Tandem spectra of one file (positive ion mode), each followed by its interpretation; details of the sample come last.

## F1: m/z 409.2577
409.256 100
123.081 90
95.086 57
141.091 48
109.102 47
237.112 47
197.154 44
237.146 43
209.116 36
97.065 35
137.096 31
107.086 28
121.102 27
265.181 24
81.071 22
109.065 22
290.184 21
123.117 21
Tentative formulas, best first: C23H37O6+ 0.88. If C23H37O6+: fragments: 237.112 C13H17O4+, 141.091 C8H13O2+, 109.102 C8H13+, 95.086 C7H11+. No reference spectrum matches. Elutes at 10.6 min.

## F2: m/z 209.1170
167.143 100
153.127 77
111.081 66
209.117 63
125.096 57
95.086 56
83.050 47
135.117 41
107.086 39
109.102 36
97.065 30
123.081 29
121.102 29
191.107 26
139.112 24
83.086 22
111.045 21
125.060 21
Neutral losses: H2O to 191.107, C2H2O3 to 135.117. Assigned ions: 153.127 C10H17O+, 111.081 C7H11O+. Ion formula C12H17O3+; adduct and structure open. (p = 0.99). Elutes at 10.4 min.

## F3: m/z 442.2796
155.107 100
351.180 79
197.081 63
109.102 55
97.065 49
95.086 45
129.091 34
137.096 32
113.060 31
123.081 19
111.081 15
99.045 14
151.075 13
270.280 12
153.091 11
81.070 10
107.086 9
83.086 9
Assigned ions: 197.081 C10H13O4+, 155.107 C9H15O2+, 109.102 C8H13+. Ion formula probably C23H40NO7+. (p = 0.55). Elutes at 10.3 min.

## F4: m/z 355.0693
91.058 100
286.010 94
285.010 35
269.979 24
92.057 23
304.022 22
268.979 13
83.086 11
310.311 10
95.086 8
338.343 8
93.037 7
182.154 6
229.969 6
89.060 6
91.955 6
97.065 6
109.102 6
Small ions: 109.102 C8H13+, 95.086 C7H11+, 89.060 C4H9O2+, 83.086 C6H11+. Formula: undetermined. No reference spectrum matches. Elutes at 11.1 min.

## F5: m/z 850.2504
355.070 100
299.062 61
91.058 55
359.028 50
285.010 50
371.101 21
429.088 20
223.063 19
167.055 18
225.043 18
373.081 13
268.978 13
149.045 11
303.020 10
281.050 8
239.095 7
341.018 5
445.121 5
Reads as siloxane background ion. (p = 0.95). Elutes at 11.2 min.

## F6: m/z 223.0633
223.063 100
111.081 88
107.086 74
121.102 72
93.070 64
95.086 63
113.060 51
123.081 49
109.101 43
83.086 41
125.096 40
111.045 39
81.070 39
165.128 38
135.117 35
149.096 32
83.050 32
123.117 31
Small ions: 107.086 C8H11+, 95.086 C7H11+, 93.070 C7H9+, 83.086 C6H11+, 83.050 C5H7O+, 81.070 C6H9+. Formula: undetermined. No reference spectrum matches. Elutes at 11.0 min.

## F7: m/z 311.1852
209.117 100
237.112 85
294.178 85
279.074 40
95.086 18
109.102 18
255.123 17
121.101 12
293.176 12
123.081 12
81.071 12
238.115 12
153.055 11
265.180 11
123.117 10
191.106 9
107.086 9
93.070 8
Neutral losses: H2O to 293.176, CH2O2 to 265.180, C4H8 to 255.123. Assigned ions: 237.112 C13H17O4+, 209.117 C12H17O3+, 95.086 C7H11+. Likely formula C17H26O5 ([M+H]+, ion C17H27O5+). (p = 0.75). Elutes at 10.5 min.

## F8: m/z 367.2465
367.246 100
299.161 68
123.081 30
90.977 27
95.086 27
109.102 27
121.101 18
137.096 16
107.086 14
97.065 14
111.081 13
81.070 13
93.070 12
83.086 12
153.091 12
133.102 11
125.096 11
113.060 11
Small ions: 133.102 C10H13+, 109.102 C8H13+, 107.086 C8H11+, 95.086 C7H11+, 93.070 C7H9+, 83.086 C6H11+, 81.070 C6H9+. Formula: undetermined. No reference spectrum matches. Elutes at 10.1 min.

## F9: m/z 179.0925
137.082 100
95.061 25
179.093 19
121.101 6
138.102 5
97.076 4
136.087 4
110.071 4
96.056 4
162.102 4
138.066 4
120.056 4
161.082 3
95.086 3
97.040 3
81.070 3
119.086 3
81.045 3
Neutral losses: C2H2O to 137.082. Likely formula C8H10N4O ([M+H]+, ion C8H11N4O+). (p = 0.81). Elutes at 11.0 min.

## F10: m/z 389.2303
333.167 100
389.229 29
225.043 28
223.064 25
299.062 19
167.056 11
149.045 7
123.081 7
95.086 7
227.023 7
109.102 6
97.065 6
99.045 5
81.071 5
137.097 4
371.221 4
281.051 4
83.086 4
Neutral losses: C4H8 to 333.167. Fragments: 333.167 C17H26NaO5+, 149.045 C5H9O5+, 109.102 C8H13+, 95.086 C7H11+. Likely formula C21H34O5 ([M+Na]+, ion C21H34NaO5+). (p = 0.83). Elutes at 10.6 min.

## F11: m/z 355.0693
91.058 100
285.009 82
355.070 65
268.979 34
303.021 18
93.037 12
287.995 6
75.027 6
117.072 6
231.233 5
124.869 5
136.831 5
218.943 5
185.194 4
Reads as siloxane background ion. (p = 0.95). Elutes at 11.5 min.

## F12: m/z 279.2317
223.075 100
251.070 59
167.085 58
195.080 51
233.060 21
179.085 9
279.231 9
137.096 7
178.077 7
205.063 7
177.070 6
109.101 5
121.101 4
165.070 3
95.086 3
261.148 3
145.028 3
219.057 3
Ion formula C18H31O2+; adduct and structure open. A better scan would help confirm this. Some main peaks are unassigned, so the spectrum may be mixed. Elutes at 10.2 min.

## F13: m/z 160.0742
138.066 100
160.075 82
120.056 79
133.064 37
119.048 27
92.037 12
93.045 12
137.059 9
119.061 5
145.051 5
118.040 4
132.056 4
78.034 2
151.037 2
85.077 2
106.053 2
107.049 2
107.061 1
Neutral losses: HCN to 133.064. Formula: undetermined. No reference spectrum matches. Elutes at 11.4 min.

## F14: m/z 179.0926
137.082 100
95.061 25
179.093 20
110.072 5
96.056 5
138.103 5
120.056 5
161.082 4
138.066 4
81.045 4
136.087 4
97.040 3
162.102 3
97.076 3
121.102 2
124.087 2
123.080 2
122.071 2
Neutral losses: C2H2O to 137.082. Fragments: 137.082 C6H9N4+, 95.061 C5H7N2+. Likely formula C8H10N4O ([M+H]+, ion C8H11N4O+). (p = 0.82). Elutes at 11.2 min.
Structure candidates for C8H10N4O [M+H]+, most likely first: N-[(Z)-1-pyrazin-2-ylethylideneamino]acetamide, CC(=O)NN=C(C)c1cnccn1 11%; other 89%

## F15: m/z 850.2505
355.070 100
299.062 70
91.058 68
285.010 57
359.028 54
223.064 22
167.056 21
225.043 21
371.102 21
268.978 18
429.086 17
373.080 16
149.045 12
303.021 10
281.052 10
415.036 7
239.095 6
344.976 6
Reads as siloxane background ion. (p = 0.95). Elutes at 11.5 min.

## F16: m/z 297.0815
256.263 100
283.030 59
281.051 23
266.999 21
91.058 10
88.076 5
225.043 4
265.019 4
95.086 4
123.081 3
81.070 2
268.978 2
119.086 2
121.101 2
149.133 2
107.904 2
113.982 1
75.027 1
Reads as metal adduct ion. (p = 0.76). Elutes at 11.1 min.

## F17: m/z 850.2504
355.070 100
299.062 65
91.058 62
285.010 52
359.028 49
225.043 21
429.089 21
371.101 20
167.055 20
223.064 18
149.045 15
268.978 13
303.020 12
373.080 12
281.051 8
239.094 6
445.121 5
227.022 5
Reads as siloxane background ion. (p = 0.95). Elutes at 11.3 min.

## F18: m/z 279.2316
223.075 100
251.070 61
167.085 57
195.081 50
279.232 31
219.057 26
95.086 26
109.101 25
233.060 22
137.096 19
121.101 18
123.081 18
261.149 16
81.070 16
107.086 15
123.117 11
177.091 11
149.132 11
Ion formula C18H31O2+; adduct and structure open. A better scan would help confirm this. Some main peaks are unassigned, so the spectrum may be mixed. Elutes at 10.3 min.

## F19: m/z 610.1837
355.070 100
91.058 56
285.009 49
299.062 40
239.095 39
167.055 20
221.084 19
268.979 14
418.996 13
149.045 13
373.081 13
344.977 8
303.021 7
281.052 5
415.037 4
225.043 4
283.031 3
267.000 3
Reads as siloxane background ion. (p = 0.95). Elutes at 11.2 min.

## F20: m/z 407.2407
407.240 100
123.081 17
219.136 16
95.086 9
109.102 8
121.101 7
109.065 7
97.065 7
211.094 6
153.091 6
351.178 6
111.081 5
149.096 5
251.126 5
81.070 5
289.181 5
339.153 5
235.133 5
Neutral losses: C4H8 to 351.178. Main product ions: 219.136 C12H20NaO2+, 211.094 C9H16NaO4+, 109.102 C8H13+, 109.065 C7H9O+, 97.065 C6H9O+, 95.086 C7H11+. Likely formula C21H36O6 ([M+Na]+, ion C21H36NaO6+). (p = 0.79). Elutes at 10.0 min.

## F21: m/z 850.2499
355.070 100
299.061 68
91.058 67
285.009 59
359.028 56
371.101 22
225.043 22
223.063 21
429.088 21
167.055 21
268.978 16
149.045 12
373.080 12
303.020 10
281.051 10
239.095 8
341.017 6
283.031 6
Reads as siloxane background ion. (p = 0.95). Elutes at 11.1 min.

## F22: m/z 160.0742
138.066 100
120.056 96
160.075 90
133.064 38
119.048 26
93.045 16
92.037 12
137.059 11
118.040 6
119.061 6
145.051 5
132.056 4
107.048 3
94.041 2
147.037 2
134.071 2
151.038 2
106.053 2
Neutral losses: HCN to 133.064. Small ions: 119.061 C7H7N2+, 93.045 C5H5N2+. Formula: undetermined. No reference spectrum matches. Elutes at 11.2 min.

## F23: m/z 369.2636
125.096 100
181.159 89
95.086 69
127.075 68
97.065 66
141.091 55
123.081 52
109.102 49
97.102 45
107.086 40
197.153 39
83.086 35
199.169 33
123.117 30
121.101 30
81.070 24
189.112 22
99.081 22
Fragments: 181.159 C12H21O+, 125.096 C8H13O+, 95.086 C7H11+. Likely formula C21H36O5 ([M+H]+, ion C21H37O5+). (p = 0.84). Elutes at 10.5 min.

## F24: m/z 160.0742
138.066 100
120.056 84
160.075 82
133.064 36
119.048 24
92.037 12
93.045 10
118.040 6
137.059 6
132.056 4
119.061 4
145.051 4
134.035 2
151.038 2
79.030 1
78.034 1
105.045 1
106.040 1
Neutral losses: HCN to 133.064. Small ions: 118.040 C6H4N3+, 93.045 C5H5N2+. Formula: undetermined. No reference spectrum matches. Elutes at 11.5 min.

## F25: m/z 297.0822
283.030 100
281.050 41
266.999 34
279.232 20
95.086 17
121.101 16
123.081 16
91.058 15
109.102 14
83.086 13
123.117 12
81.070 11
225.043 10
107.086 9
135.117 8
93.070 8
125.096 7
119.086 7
Reads as metal adduct ion. (p = 0.80). Elutes at 10.9 min.

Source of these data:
Instrument: Q Exactive
This injection: method: IODA acquisition, positive mode; run type: blank
Data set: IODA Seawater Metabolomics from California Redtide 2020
Tags: DOM, Redtide, California, IODA, DDA, LC-MS/MS
